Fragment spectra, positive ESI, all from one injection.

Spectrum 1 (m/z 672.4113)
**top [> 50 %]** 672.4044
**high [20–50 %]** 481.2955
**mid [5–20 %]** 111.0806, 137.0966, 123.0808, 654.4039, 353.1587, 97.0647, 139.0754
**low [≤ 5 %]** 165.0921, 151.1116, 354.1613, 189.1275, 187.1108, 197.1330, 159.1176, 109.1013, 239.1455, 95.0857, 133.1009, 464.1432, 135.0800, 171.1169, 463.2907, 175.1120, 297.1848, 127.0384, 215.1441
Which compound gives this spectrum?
By mass alone: 171.1169 C13H15+, 159.1176 C12H15+, 151.1116 C10H15O+, 137.0966 C9H13O+, 133.1009 C10H13+, 123.0808 C8H11O+, 111.0806 C7H11O+, 109.1013 C8H13+, 97.0647 C6H9O+, 95.0857 C7H11+. RT 3.8 min.

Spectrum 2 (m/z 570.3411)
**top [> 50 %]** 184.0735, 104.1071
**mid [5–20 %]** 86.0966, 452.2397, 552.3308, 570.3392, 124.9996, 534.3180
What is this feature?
A weak lead: LPC 18:1;O3, C26H52NO10P, [M+H]+. Estimated probability 0.95. RT 3.1 min.
Peak formulas, by exact mass: 570.3392 C26H53NO10P+ precursor; 552.3308 C26H51NO9P+; 534.3180 C26H49NO8P+; 452.2397 C20H39NO8P+; 184.0735 C5H15NO4P+; 124.9996 C2H6O4P+; 104.1071 C5H14NO+; 86.0966 C5H12N+

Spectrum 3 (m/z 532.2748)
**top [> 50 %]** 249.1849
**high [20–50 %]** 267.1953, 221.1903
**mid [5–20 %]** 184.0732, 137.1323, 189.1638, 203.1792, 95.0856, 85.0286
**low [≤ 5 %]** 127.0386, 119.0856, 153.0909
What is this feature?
Ranked ion formulas (unconfirmed): C25H42NO11+ 0.52. If right, neutral C25H38O11, [M+NH4]+. Assuming C25H42NO11+: fragment formulas: 267.1953 C16H27O3+, 249.1849 C16H25O2+, 221.1903 C15H25O+, 203.1792 C15H23+, 189.1638 C14H21+, 153.0909 C9H13O2+, 137.1323 C10H17+, 127.0386 C6H7O3+, 119.0856 C9H11+, 95.0856 C7H11+, 85.0286 C4H5O2+. RT 3.8 min.

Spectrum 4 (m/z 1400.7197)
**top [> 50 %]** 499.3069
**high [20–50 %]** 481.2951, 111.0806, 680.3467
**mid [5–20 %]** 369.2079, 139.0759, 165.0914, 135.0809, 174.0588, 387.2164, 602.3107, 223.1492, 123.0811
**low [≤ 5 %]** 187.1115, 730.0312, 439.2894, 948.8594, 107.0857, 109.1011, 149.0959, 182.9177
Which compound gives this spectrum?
By mass alone: 139.0759 C8H11O2+, 135.0809 C9H11O+, 123.0811 C8H11O+, 111.0806 C7H11O+. RT 3.5 min.

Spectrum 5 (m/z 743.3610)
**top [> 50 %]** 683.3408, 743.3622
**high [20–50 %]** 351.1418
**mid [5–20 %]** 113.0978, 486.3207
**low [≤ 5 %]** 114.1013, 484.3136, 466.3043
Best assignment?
[M+Na]+ of C38H56O13; a weak lead is Cucurbitacin B 2-O-beta-D-glucoside, CC(=O)OC(C)(C)C=CC(=O)C(C)(O)C1C(O)CC2(C)C3CC=C4C(CC(OC5OC(CO)C(O)C(O)C5O)C(=O)C4(C)C)C3(C)C(=O)CC12C or something close to it. Estimated probability 0.64. RT 3.8 min.
Structure candidates for C38H56O13 [M+Na]+, most likely first: 0.11 Cucurbitacin B 2-O-beta-D-glucoside, CC(=O)OC(C)(C)C=CC(=O)C(C)(O)C1C(O)CC2(C)C3CC=C4C(CC(OC5OC(CO)C(O)C(O)C5O)C(=O)C4(C)C)C3(C)C(=O)CC12C; 0.89 something else
Peak formulas, by exact mass: 743.3622 C38H56NaO13+ precursor; 683.3408 C36H52NaO11+; 351.1418 C16H24NaO7+

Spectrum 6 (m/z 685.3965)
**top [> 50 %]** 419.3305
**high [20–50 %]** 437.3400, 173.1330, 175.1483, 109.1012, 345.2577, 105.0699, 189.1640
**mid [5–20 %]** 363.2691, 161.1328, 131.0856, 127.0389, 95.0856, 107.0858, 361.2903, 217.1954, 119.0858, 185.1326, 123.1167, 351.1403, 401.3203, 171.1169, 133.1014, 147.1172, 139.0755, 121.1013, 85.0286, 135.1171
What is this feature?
Mass differences fit C12H20O10 to 361.2903. Ranked ion formulas (unconfirmed): C39H57O10+ 0.62. If right, neutral C39H56O10, [M+H]+. Assuming C39H57O10+: fragment formulas: 437.3400 C30H45O2+, 419.3305 C30H43O+, 401.3203 C30H41+, 363.2691 C26H35O+, 361.2903 C27H37+, 345.2577 C26H33+, 217.1954 C16H25+, 189.1640 C14H21+, 185.1326 C14H17+, 175.1483 C13H19+, 173.1330 C13H17+, 171.1169 C13H15+, 161.1328 C12H17+, 147.1172 C11H15+, 139.0755 C8H11O2+, 135.1171 C10H15+, 133.1014 C10H13+, 131.0856 C10H11+, 127.0389 C6H7O3+, 123.1167 C9H15+, 119.0858 C9H11+, 109.1012 C8H13+, 107.0858 C8H11+, 105.0699 C8H9+, 95.0856 C7H11+, 85.0286 C4H5O2+. RT 3.8 min.

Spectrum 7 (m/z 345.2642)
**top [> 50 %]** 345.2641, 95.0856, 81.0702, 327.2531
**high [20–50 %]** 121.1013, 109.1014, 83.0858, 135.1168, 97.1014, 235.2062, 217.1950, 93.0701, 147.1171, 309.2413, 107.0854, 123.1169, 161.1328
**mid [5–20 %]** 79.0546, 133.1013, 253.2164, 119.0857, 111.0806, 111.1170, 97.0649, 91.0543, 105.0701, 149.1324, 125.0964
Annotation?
A weak lead: MG 16:1;O, C19H36O5, [M+H]+. Estimated probability 0.64. RT 3.6 min.
Peak formulas, by exact mass: 345.2641 C19H37O5+ precursor; 327.2531 C19H35O4+; 253.2164 C16H29O2+; 235.2062 C16H27O+; 217.1950 C16H25+; 161.1328 C12H17+; 149.1324 C11H17+; 147.1171 C11H15+; 135.1168 C10H15+; 133.1013 C10H13+; 125.0964 C8H13O+; 123.1169 C9H15+; 119.0857 C9H11+; 111.1170 C8H15+; 111.0806 C7H11O+; 109.1014 C8H13+; 107.0854 C8H11+; 105.0701 C8H9+; 97.1014 C7H13+; 97.0649 C6H9O+; 95.0856 C7H11+; 93.0701 C7H9+; 91.0543 C7H7+; 83.0858 C6H11+; 81.0702 C6H9+; 79.0546 C6H7+

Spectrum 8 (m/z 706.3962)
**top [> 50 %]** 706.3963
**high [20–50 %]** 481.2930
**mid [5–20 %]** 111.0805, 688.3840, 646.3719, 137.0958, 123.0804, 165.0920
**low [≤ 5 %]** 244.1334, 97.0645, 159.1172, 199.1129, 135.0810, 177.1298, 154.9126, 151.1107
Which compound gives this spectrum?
Ion formula probably C41H56NO9+. Estimated probability 0.70. RT 3.9 min.
Structure candidates for C41H55NO9 [M+H]+, most likely first: 0.16 CC(=O)OC(C)(C)C=CC(=O)C(C)(O)C1C(O)CC2(C)C3CC=C4C(CC(OC(=O)C(N)Cc5ccccc5)C(=O)C4(C)C)C3(C)C(=O)CC12C (in silico); 0.84 something else
Peak formulas, by exact mass: 706.3963 C41H56NO9+ precursor; 688.3840 C41H54NO8+; 646.3719 C39H52NO7+; 244.1334 C15H18NO2+; 199.1129 C14H15O+; 165.0920 C10H13O2+; 159.1172 C12H15+; 137.0958 C9H13O+; 135.0810 C9H11O+; 123.0804 C8H11O+; 111.0805 C7H11O+; 97.0645 C6H9O+

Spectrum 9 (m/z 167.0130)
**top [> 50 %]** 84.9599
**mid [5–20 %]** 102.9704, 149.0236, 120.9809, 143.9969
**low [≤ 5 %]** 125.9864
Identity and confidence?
Likely inorganic or metal-containing ion. Estimated probability 0.80. RT 3.9 min.

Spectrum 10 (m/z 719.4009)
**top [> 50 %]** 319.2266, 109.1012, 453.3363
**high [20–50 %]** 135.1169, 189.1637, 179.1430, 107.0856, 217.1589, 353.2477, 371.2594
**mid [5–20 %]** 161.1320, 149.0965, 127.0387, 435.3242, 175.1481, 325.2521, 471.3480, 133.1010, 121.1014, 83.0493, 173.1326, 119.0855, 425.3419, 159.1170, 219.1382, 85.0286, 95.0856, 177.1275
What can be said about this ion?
Ion formula probably C39H59O12+. Another ion of the same compound would help confirm this. Estimated probability 0.89. RT 4.2 min.
Peak formulas, by exact mass: 471.3480 C30H47O4+; 453.3363 C30H45O3+; 425.3419 C29H45O2+; 371.2594 C24H35O3+; 353.2477 C24H33O2+; 325.2521 C23H33O+; 319.2266 C20H31O3+; 219.1382 C14H19O2+; 217.1589 C15H21O+; 189.1637 C14H21+; 179.1430 C12H19O+; 177.1275 C12H17O+; 175.1481 C13H19+; 173.1326 C13H17+; 161.1320 C12H17+; 159.1170 C12H15+; 149.0965 C10H13O+; 135.1169 C10H15+; 133.1010 C10H13+; 127.0387 C6H7O3+; 119.0855 C9H11+; 109.1012 C8H13+; 107.0856 C8H11+; 95.0856 C7H11+; 85.0286 C4H5O2+; 83.0493 C5H7O+

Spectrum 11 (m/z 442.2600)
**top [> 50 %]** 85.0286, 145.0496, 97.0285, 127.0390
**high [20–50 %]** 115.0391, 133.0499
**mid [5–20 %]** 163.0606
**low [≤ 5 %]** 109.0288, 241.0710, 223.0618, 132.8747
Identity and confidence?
Ranked ion formulas (unconfirmed): C26H36NO5+ 0.89. Assuming C26H36NO5+: fragment formulas: 163.0606 C6H11O5+, 145.0496 C6H9O4+, 133.0499 C5H9O4+, 127.0390 C6H7O3+, 115.0391 C5H7O3+, 109.0288 C6H5O2+, 97.0285 C5H5O2+, 85.0286 C4H5O2+. RT 3.2 min.

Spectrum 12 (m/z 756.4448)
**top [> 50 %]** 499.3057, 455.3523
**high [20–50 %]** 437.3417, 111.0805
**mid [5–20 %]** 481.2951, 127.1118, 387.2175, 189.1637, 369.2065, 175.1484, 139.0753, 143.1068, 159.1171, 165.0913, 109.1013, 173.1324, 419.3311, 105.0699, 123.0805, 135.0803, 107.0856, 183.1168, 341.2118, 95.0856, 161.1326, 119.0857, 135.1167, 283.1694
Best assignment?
By mass alone: 173.1324 C13H17+, 161.1326 C12H17+, 159.1171 C12H15+, 143.1068 C8H15O2+, 135.1167 C10H15+, 135.0803 C9H11O+, 127.1118 C8H15O+, 123.0805 C8H11O+, 119.0857 C9H11+, 111.0805 C7H11O+, 109.1013 C8H13+, 107.0856 C8H11+, 105.0699 C8H9+, 95.0856 C7H11+. Ranked ion formulas (unconfirmed): C39H67NO11P+ 0.23. RT 3.2 min.

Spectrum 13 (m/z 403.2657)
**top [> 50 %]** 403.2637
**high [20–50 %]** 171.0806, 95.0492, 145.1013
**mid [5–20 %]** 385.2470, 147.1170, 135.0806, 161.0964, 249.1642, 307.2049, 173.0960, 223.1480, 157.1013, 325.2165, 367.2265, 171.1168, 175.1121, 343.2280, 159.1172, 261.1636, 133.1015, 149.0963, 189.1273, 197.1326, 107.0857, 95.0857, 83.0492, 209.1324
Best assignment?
By mass alone: 171.1168 C13H15+, 159.1172 C12H15+, 157.1013 C12H13+, 149.0963 C10H13O+, 147.1170 C11H15+, 145.1013 C11H13+, 135.0806 C9H11O+, 133.1015 C10H13+, 107.0857 C8H11+, 95.0857 C7H11+, 95.0492 C6H7O+, 83.0492 C5H7O+. RT 4.4 min.

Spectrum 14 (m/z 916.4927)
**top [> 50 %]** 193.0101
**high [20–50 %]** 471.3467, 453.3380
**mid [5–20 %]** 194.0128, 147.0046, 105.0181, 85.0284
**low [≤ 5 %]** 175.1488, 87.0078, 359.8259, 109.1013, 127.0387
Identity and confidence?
Likely formula C45H70O18 ([M+NH4]+, ion C45H74NO18+). Much of the strong signal is not assigned to this ion. RT 3.7 min.

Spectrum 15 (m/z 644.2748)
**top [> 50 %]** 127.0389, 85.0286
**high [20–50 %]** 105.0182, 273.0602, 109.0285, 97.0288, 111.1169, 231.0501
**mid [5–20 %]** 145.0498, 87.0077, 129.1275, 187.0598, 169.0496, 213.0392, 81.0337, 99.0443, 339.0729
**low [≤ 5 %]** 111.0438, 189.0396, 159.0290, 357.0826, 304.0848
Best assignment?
Ranked ion formulas (unconfirmed): C30H46NO12S+ 0.59. Assuming C30H46NO12S+: peaks explained: 273.0602 C11H13O8+, 231.0501 C9H11O7+, 213.0392 C9H9O6+, 189.0396 C7H9O6+, 187.0598 C8H11O5+, 169.0496 C8H9O4+, 159.0290 C6H7O5+, 145.0498 C6H9O4+, 129.1275 C8H17O+, 127.0389 C6H7O3+, 111.1169 C8H15+, 111.0438 C6H7O2+, 109.0285 C6H5O2+, 105.0182 C3H5O4+, 99.0443 C5H7O2+, 97.0288 C5H5O2+, 87.0077 C3H3O3+, 85.0286 C4H5O2+, 81.0337 C5H5O+. RT 3.4 min.

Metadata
Organism or sample type: Cucumis melo
Instrument: Q Exactive
Preparation in this study: Melon root extracts analysed by LC-MS/MS on a Q Exactive; root sections start, middle and end sampled 5 days after bacterization.
Material: root, start section
Time: 5 days
Treatment: uninoculated control
Project: bacterized roots
Accession: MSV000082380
